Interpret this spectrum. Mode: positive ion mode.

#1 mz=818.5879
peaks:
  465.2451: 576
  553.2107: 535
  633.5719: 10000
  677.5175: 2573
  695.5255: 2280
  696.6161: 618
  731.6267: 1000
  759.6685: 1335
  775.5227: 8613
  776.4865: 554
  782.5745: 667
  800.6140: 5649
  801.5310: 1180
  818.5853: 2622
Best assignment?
Tentatively the lipid PS 38:1 (C44H84NO10P, [M+H]+). Elutes at 33.5 min.

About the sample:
Species: Mus musculus
Instrument: LTQ Orbitrap Velos
Treatment: wild-type West Nile virus
Extract: MPLEx chloroform/methanol, lipid phase
Time: 4 days
Method: LC-MS/MS lipidomics, positive mode, C18 150 mm
Strain: C57BL/6J
Material: brain cortex
Data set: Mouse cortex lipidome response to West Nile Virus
